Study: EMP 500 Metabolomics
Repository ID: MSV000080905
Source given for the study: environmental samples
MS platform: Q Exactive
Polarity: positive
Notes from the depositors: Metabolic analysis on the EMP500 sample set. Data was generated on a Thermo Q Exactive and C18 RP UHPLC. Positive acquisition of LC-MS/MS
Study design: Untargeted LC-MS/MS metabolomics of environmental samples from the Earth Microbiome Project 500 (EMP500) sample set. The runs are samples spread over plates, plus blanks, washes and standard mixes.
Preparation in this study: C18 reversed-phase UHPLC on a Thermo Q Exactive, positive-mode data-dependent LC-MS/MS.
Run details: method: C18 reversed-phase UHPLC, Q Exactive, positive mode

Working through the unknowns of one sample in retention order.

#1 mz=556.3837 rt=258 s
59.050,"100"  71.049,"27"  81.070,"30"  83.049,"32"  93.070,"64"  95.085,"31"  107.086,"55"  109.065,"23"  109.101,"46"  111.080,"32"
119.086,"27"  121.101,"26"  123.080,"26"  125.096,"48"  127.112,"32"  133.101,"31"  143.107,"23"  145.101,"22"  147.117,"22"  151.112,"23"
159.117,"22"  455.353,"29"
Ion formula probably C30H54NO8+. Another ion of the same compound would help confirm this.
Peak formulas, by exact mass: 59.050 C3H7O+; 71.049 C4H7O+; 81.070 C6H9+; 83.049 C5H7O+; 93.070 C7H9+; 95.085 C7H11+; 107.086 C8H11+; 109.065 C7H9O+; 109.101 C8H13+; 111.080 C7H11O+; 119.086 C9H11+; 121.101 C9H13+; 123.080 C8H11O+; 125.096 C8H13O+; 127.112 C8H15O+; 133.101 C10H13+; 143.107 C8H15O2+; 145.101 C11H13+; 147.117 C11H15+; 151.112 C10H15O+; 159.117 C12H15+

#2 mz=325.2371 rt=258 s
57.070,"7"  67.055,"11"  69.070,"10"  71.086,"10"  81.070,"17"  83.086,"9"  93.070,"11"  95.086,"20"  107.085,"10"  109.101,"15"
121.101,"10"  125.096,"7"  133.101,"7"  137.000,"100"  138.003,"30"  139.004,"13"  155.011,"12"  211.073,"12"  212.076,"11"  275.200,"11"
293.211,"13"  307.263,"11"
Likely formula C19H32O4 ([M+H]+, ion C19H33O4+). Much of the strong signal is not assigned to this ion.

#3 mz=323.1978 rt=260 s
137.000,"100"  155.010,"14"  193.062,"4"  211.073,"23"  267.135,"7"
Likely butyl 3-dibutoxyphosphorylpropanoate, CCCCOC(=O)CCP(=O)(OCCCC)OCCCC (C15H31O5P, [M+H]+).
Peak formulas, by exact mass: 137.000 C3H6O4P+; 155.010 C3H8O5P+; 193.062 C7H14O4P+; 211.073 C7H16O5P+; 267.135 C11H24O5P+
Structure candidates for C15H31O5P [M+H]+, most likely first: butyl 3-dibutoxyphosphorylpropanoate, CCCCOC(=O)CCP(=O)(OCCCC)OCCCC, p=73%; none of these, p=27%
